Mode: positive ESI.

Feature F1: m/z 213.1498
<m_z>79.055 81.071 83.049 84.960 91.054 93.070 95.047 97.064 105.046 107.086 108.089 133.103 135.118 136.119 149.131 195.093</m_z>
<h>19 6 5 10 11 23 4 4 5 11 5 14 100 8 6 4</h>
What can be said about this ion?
Composition C12H21O3+; not identified further. This scan alone may not settle the call. Confidence 0.98. Eluted at 3.4 min.
Assigned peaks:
- 79.055 C6H7+
- 81.071 C6H9+
- 83.049 C5H7O+
- 91.054 C7H7+
- 93.070 C7H9+
- 107.086 C8H11+
- 135.118 C10H15+ (loss of C2H6O3)
Ranked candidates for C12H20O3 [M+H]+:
- Dihydrojasmonic Acid, CCCCCC1C(=O)CCC1CC(=O)O: 0.17
- none of these: 0.83

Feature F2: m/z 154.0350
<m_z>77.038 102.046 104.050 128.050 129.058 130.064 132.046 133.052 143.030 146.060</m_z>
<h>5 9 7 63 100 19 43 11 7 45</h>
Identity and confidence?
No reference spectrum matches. No formula scored well. Eluted at 3.2 min.

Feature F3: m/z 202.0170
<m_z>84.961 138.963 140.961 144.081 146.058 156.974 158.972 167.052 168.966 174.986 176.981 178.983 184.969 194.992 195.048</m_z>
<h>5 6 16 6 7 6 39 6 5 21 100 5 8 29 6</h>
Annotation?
Likely inorganic or metal-containing ion. Confidence 0.80. Eluted at 2.0 min.

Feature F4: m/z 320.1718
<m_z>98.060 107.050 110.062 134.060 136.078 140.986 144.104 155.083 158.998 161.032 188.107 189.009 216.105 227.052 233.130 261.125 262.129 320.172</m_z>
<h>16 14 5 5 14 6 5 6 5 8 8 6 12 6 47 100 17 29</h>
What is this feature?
[M+H]+ of C15H21N5O3; a weak lead is N=C(N)NCCCC1NC(=O)C(Cc2ccc(O)cc2)NC1=O or something close to it. Confidence 0.67. Eluted at 0.8 min.
Assigned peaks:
- 98.060 C5H8NO+
- 107.050 C7H7O+
- 110.062 C6H8NO+
- 134.060 C8H8NO+
- 144.104 C7H14NO2+
- 155.083 C7H11N2O2+
- 188.107 C12H14NO+
- 233.130 C13H17N2O2+ (loss of C2H5N3O)
- 261.125 C14H17N2O3+ (loss of CH5N3)
- 320.172 precursor
Ranked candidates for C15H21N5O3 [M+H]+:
- N=C(N)NCCCC1NC(=O)C(Cc2ccc(O)cc2)NC1=O: 0.67
- none of these: 0.33

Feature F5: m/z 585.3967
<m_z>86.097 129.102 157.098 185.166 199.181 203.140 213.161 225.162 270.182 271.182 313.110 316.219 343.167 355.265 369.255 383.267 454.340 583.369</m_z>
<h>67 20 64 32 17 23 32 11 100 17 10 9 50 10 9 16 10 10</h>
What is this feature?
Best ion formula, uncertain: C28H53N6O7+. This spectrum alone may not be enough to confirm it. Confidence 0.59. Eluted at 4.4 min.
Assigned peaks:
- 86.097 C5H12N+
- 129.102 C6H13N2O+
- 157.098 C7H13N2O2+
- 185.166 C10H21N2O+
- 199.181 C11H23N2O+
- 203.140 C9H19N2O3+
- 213.161 C11H21N2O2+
- 225.162 C12H21N2O2+
- 270.182 C13H24N3O3+
- 271.182 C17H23N2O+
- 355.265 C13H35N6O5+
- 383.267 C19H35N4O4+
- 454.340 C23H44N5O4+

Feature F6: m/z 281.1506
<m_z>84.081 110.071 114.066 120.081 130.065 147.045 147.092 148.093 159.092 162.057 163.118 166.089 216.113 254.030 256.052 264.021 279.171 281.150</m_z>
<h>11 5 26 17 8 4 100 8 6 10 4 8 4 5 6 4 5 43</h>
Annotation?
[M+H]+ of C14H20N2O4; a weak lead is Tyrosyl-Valine, CC(C)C(NC(=O)C(N)Cc1ccc(O)cc1)C(=O)O or something close to it. This scan alone may not settle the call. Confidence 0.57. Eluted at 2.8 min.
Assigned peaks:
- 84.081 C5H10N+
- 120.081 C8H10N+
- 130.065 C9H8N+
- 147.045 C9H7O2+
- 147.092 C9H11N2+
- 159.092 C10H11N2+
- 281.150 precursor

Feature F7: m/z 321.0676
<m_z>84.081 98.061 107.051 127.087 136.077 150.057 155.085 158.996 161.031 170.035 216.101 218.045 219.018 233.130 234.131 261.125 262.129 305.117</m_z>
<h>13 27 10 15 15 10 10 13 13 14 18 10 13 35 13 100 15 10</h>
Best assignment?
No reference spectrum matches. No formula scored well. Small ions: 98.061 C5H8NO+, 84.081 C5H10N+. Eluted at 0.7 min.

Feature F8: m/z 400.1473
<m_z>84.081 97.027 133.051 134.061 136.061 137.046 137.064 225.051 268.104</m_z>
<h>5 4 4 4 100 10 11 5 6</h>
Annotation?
[M+H]+ of C15H21N5O8; a weak lead is Nc1ncnc2c1ncn2C1OC(COC2OC(CO)C(O)C2O)C(O)C1O or something close to it. Likely class: Purine nucleosides. Confidence 0.51. Eluted at 0.9 min.
Assigned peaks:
- 84.081 C5H10N+
- 225.051 C9H9N2O5+
Ranked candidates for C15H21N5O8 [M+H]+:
- Nc1ncnc2c1ncn2C1OC(COC2OC(CO)C(O)C2O)C(O)C1O: 0.27
- Nc1ncnc2c1ncn2C1OC(CO)C(OC2OC(CO)C(O)C2O)C1O: 0.18
- Nc1ncnc2c1ncn2C1OC(CO)C(O)C1OC1OC(CO)C(O)C1O: 0.11
- Nc1ncnc2c1ncn2C1OC(COC2OCC(O)C(O)C2O)C(O)C1O: 0.04
- OCC1OC(Nc2ncnc3c2ncn3C2OC(CO)C(O)C2O)C(O)C1O: 0.04
- none of these: 0.36

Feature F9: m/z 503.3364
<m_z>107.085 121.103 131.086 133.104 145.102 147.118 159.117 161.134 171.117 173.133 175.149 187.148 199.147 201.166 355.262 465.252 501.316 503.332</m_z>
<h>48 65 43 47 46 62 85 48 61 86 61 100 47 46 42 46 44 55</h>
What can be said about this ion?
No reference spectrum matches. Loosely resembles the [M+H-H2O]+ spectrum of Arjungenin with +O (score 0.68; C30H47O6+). No formula scored well. Small ions: 173.133 C13H17+, 171.117 C13H15+, 161.134 C12H17+, 159.117 C12H15+, 147.118 C11H15+, 145.102 C11H13+, 131.086 C10H11+, 121.103 C9H13+. Eluted at 5.2 min.

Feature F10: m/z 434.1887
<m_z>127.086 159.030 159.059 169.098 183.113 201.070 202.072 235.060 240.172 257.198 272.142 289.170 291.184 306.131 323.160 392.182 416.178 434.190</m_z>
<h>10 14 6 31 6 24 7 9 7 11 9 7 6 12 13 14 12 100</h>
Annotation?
Ion C17H32N5O4S2+, likely [M+H]+ of C17H31N5O4S2; structure open. Confidence 0.82. Eluted at 0.6 min.
Assigned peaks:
- 127.086 C6H11N2O+
- 159.059 C6H11N2OS+
- 169.098 C8H13N2O2+
- 183.113 C9H15N2O2+
- 240.172 C12H22N3O2+
- 257.198 C12H25N4O2+
- 289.170 C12H25N4O2S+
- 306.131 C12H24N3O2S2+
- 323.160 C12H27N4O2S2+
- 392.182 C15H30N5O3S2+ (loss of C2H2O)
- 416.178 C17H30N5O3S2+ (loss of H2O)
- 434.190 precursor

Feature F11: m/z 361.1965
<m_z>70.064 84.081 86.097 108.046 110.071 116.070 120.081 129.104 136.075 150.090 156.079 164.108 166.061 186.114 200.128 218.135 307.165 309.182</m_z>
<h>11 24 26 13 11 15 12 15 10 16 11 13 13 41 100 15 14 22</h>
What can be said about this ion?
Best ion formula, uncertain: C16H29N2O7+. This scan alone may not settle the call. Confidence 0.84. Eluted at 2.8 min.
Assigned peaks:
- 70.064 C4H8N+
- 84.081 C5H10N+
- 86.097 C5H12N+
- 108.046 C6H6NO+
- 116.070 C5H10NO2+
- 120.081 C8H10N+
- 136.075 C8H10NO+
- 164.108 C10H14NO+
- 186.114 C9H16NO3+
- 200.128 C10H18NO3+
- 307.165 C16H23N2O4+ (loss of 3 H2O)

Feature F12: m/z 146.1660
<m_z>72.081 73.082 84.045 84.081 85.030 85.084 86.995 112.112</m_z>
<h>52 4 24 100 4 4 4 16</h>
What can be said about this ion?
[M+H]+ of C7H19N3, probably spermidine, NCCCCNCCCN. Some main peaks are unassigned, so the spectrum may be mixed. Eluted at 0.3 min.

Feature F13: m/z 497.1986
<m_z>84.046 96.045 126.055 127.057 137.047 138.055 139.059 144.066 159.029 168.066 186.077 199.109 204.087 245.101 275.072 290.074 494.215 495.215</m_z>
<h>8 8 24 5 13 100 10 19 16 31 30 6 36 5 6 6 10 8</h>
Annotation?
Likely (NAG)(NAM)-None, CC(=O)NC1C(OC2C(CO)OC(O)C(NC(C)=O)C2OC(C)C(=O)O)OC(CO)C(O)C1O or a close isomer (C19H32N2O13, [M+H]+). Likely class: Organooxygen compounds. Confidence 0.74. Eluted at 0.7 min.
Assigned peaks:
- 84.046 C4H6NO+
- 96.045 C5H6NO+
- 126.055 C6H8NO2+
- 138.055 C7H8NO2+
- 144.066 C6H10NO3+
- 159.029 C6H7O5+
- 168.066 C8H10NO3+
- 186.077 C8H12NO4+
- 199.109 C9H15N2O3+
- 204.087 C8H14NO5+
- 245.101 C6H17N2O8+
- 275.072 C6H15N2O10+
- 290.074 C7H16NO11+
Ranked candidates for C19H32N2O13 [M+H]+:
- (NAG)(NAM)-None, CC(=O)NC1C(OC2C(CO)OC(O)C(NC(C)=O)C2OC(C)C(=O)O)OC(CO)C(O)C1O: 0.23
- beta-MurNAc-(1->4)-GlcpNAc, CC(=O)NC1C(O)OC(CO)C(OC2OC(CO)C(O)C(OC(C)C(=O)O)C2NC(C)=O)C1O: 0.15
- none of these: 0.62

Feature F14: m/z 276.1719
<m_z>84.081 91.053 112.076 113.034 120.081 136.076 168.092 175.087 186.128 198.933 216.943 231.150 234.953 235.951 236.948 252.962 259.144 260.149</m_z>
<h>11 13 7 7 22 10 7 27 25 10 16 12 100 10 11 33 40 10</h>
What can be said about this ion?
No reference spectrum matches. No formula scored well. Losses from the precursor: CH3NO to 231.150. Small ions: 113.034 C4H5N2O2+, 84.081 C5H10N+. Eluted at 2.1 min.

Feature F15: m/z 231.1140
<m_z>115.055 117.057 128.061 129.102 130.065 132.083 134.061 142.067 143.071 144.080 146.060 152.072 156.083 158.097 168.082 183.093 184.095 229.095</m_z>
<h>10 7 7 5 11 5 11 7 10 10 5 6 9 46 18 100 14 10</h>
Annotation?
[M+H]+ of C13H14N2O2, probably Tetrahydroharman-3-carboxylic acid, CC1NC(C(=O)O)Cc2c1[nH]c1ccccc21. Confidence 0.73. Eluted at 3.1 min.
Assigned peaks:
- 115.055 C9H7+
- 130.065 C9H8N+ indolylmethyl (quinolinium)
- 134.061 C8H8NO+ (loss of C5H7NO)
- 144.080 C10H10N+ (loss of C3H5NO2)
- 146.060 C9H8NO+ (loss of C4H7NO)
- 152.072 C8H10NO2+ (loss of C5H5N)
- 158.097 C11H12N+ (loss of C2H3NO2)
- 168.082 C12H10N+ (loss of CH5NO2)
- 183.093 C12H11N2+ (loss of CH4O2)
Ranked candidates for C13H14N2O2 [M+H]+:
- Tetrahydroharman-3-carboxylic acid, CC1NC(C(=O)O)Cc2c1[nH]c1ccccc21: 0.73
- CC1NCC(C(=O)O)c2c1[nH]c1ccccc21: 0.07
- none of these: 0.20

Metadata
Sample origin: Mus musculus
Mass spectrometer: maXis
Preparation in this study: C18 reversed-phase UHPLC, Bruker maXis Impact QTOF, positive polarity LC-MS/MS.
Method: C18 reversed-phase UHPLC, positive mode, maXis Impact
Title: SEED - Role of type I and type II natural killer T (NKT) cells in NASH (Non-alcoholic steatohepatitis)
